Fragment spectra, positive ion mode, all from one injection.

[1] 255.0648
51.022	15	C4H3+
53.000	16
63.022	15	C5H3+
65.039	100	C5H5+
68.995	28
75.022	12
77.038	15	C6H5+
78.044	23
81.032	24	C5H5O+
89.035	32
91.053	47	C7H7+
92.053	12
94.060	15
102.040	11
115.055	22	C9H7+
116.060	12
151.050	21
152.059	13
Annotation: Tentatively Daidzein, O=c1c(-c2ccc(O)cc2)coc2cc(O)ccc12 or a related isomer (C15H10O4, [M+H]+). RT = 1.5 min.
Structure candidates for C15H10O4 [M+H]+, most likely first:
Daidzein, O=c1c(-c2ccc(O)cc2)coc2cc(O)ccc12 0.31
something else 0.69

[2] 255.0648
51.021	32	C4H3+
64.019	21
65.037	100	C5H5+
77.039	96	C6H5+
78.046	40
81.035	21
91.053	54	C7H7+
102.038	18
105.035	15	C7H5O+
115.049	37
122.027	24
127.050	26
140.052	37
151.052	38
152.061	76
153.060	23
155.050	18	C11H7O+
168.075	17
Annotation: [M+H]+ of C15H10O4; best candidate, uncertain: Daidzein, O=c1c(-c2ccc(O)cc2)coc2cc(O)ccc12. RT = 1.5 min.
Structure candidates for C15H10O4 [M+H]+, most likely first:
Daidzein, O=c1c(-c2ccc(O)cc2)coc2cc(O)ccc12 0.61
something else 0.39

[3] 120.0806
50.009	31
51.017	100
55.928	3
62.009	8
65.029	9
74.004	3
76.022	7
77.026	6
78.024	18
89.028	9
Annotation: Ion formula probably C8H10N+. Much of the strong signal is not assigned to this ion. RT = 1.5 min

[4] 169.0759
51.022	20	C4H3+
52.030	7
62.014	18
63.023	100	C5H3+
65.038	13	C5H5+
74.014	4
75.023	8
77.039	7	C6H5+
87.023	5
88.030	31
89.038	43	C7H5+
90.044	6
91.049	6
113.039	20	C9H5+
114.044	13
115.053	29	C9H7+
140.048	16	C10H6N+
142.056	6
Annotation: [M+H]+ of C11H8N2; best candidate, uncertain: Norharman, c1ccc2c(c1)[nH]c1cnccc12. RT = 1.6 min.
Structure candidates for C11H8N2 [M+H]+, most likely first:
Norharman, c1ccc2c(c1)[nH]c1cnccc12 0.53
C1=Cc2c[nH]c3cccc(c23)C=N1 0.04
something else 0.43

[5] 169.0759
51.023	18	C4H3+
62.013	15
63.022	100	C5H3+
64.030	16
65.038	72	C5H5+
66.043	18
74.012	8
75.021	15
86.013	10
88.028	27
89.038	40	C7H5+
90.041	12
91.039	7
102.046	10
113.038	26	C9H5+
114.038	20
115.055	24	C9H7+
140.048	9	C10H6N+
Annotation: [M+H]+ of C11H8N2; best candidate, uncertain: Norharman, c1ccc2c(c1)[nH]c1cnccc12. RT = 1.6 min.
Structure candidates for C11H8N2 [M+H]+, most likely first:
Norharman, c1ccc2c(c1)[nH]c1cnccc12 0.52
C1=Cc2c[nH]c3cccc(c23)C=N1 0.04
something else 0.44

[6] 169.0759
50.015	10
51.022	9	C4H3+
62.014	15
63.023	100	C5H3+
64.026	14
65.038	68	C5H5+
74.017	10
76.030	14
87.020	9
88.029	15
89.037	71	C7H5+
113.037	25	C9H5+
114.032	16
114.044	28
116.059	10
129.051	9
130.066	8
140.047	16
Annotation: [M+H]+ of C11H8N2; best candidate, uncertain: Norharman, c1ccc2c(c1)[nH]c1cnccc12. RT = 1.6 min.
Structure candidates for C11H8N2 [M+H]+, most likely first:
Norharman, c1ccc2c(c1)[nH]c1cnccc12 0.52
C1=Cc2c[nH]c3cccc(c23)C=N1 0.04
something else 0.44

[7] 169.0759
50.013	9
51.022	21	C4H3+
62.015	24
63.023	100	C5H3+
64.028	13
65.025	8
65.038	45	C5H5+
74.015	20
75.019	18
88.029	24
89.037	64	C7H5+
91.050	9
113.039	31	C9H5+
114.043	8
115.055	35	C9H7+
116.059	7
140.048	33	C10H6N+
141.050	12
Annotation: [M+H]+ of C11H8N2; best candidate, uncertain: Norharman, c1ccc2c(c1)[nH]c1cnccc12. RT = 1.6 min.
Structure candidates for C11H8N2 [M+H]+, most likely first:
Norharman, c1ccc2c(c1)[nH]c1cnccc12 0.53
C1=Cc2c[nH]c3cccc(c23)C=N1 0.04
something else 0.43

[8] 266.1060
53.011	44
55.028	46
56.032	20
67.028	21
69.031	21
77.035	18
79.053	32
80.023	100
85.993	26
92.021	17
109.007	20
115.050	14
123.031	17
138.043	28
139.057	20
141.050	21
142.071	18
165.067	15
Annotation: Low-mass fragments fit 67.028 C3H3N2+, 55.028 C2H3N2+. RT = 1.7 min

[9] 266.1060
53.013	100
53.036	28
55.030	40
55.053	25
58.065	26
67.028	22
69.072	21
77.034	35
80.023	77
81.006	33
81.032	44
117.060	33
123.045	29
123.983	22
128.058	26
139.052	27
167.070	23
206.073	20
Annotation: Low-mass fragments fit 67.028 C3H3N2+, 58.065 C3H8N+, 55.053 C4H7+, 55.030 C2H3N2+, 53.013 C2HN2+. RT = 1.7 min

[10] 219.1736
51.022	54	C4H3+
55.052	18	C4H7+
65.037	52
66.038	23
75.022	14
76.028	17
77.037	60	C6H5+
78.045	13
79.052	69
91.054	32	C7H7+
92.054	11
103.052	14
105.071	32	C8H9+
115.052	100	C9H7+
127.052	26
128.061	39
138.027	21
190.055	17
Annotation: C15H23O+; most likely C15H22O as [M+H]+. No structure assigned. RT = 1.8 min

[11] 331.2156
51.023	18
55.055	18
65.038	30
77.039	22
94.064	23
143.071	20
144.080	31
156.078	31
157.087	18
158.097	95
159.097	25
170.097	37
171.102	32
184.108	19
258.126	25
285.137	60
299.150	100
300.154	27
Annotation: Ion formula probably C23H27N2+. Much of the strong signal is not assigned to this ion. RT = 1.8 min

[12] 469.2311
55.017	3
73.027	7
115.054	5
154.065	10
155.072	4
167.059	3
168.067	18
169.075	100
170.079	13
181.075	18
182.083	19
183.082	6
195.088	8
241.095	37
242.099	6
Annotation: Low-mass fragments fit 115.054 C9H7+, 73.027 C3H5O2+. RT = 1.8 min

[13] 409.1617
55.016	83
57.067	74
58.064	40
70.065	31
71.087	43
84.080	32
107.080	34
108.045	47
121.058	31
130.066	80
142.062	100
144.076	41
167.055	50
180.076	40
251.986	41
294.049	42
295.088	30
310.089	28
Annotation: Low-mass fragments fit 107.080 C3H11N2O2+, 84.080 C5H10N+, 70.065 C4H8N+, 58.064 C3H8N+, 55.016 C3H3O+. Often a marker: 84.080 (lysine or pipecolate immonium), 70.065 (proline immonium); isomers are possible. RT = 1.8 min

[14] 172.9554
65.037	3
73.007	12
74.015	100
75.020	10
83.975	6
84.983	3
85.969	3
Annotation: Likely inorganic or metal-containing ion. This scan alone may not settle the call. RT = 1.8 min

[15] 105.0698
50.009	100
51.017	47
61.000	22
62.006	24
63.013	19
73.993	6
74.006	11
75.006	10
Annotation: Composition C8H9+; not identified further. Much of the strong signal is not assigned to this ion. RT = 1.8 min

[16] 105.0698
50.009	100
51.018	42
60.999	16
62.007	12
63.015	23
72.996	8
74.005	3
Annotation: Composition C8H9+; not identified further. Much of the strong signal is not assigned to this ion. RT = 1.9 min

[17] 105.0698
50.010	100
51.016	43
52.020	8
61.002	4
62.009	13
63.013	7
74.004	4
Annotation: Composition C8H9+; not identified further. Much of the strong signal is not assigned to this ion. RT = 1.9 min

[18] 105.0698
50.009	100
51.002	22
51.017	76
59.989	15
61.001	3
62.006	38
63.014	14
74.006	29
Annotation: Composition C8H9+; not identified further. Much of the strong signal is not assigned to this ion. RT = 1.9 min

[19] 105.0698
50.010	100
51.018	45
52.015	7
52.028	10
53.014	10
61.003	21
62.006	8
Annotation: Composition C8H9+; not identified further. Much of the strong signal is not assigned to this ion. RT = 1.9 min

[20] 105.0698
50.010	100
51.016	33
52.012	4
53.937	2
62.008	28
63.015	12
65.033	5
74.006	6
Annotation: Composition C8H9+; not identified further. Much of the strong signal is not assigned to this ion. RT = 1.9 min

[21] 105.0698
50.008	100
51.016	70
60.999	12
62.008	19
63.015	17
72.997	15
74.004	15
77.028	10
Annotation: Composition C8H9+; not identified further. Much of the strong signal is not assigned to this ion. RT = 1.9 min

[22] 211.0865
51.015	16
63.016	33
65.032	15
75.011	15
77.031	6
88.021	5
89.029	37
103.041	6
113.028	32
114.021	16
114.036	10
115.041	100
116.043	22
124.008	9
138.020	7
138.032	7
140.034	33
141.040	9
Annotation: Ion formula probably C13H11N2O+. This scan alone may not settle the call. Much of the strong signal is not assigned to this ion. RT = 1.9 min

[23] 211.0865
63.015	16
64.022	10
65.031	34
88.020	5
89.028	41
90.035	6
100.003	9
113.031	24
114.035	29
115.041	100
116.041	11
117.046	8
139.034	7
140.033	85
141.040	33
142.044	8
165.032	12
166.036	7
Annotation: Ion formula probably C13H11N2O+. This scan alone may not settle the call. Much of the strong signal is not assigned to this ion. RT = 1.9 min

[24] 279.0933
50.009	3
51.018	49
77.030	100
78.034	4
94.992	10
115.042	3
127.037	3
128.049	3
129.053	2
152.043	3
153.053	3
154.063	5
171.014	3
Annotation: Ion formula probably C8H15N4O7+. This scan alone may not settle the call. Much of the strong signal is not assigned to this ion. RT = 1.9 min

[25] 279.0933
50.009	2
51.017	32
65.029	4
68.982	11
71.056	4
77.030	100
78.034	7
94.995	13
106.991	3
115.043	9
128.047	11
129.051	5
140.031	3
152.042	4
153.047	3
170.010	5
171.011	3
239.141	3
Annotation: Ion formula probably C18H16OP+. This scan alone may not settle the call. Much of the strong signal is not assigned to this ion. RT = 1.9 min

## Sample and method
Organism or sample type: Antarctic bacteria
Mass spectrometer: Agilent QTOF
Preparation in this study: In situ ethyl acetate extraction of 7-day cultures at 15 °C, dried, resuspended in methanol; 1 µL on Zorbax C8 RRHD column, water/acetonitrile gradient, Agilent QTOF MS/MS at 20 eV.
Medium: IMA
Treatment: lipopolysaccharide (LPS)
Dataset: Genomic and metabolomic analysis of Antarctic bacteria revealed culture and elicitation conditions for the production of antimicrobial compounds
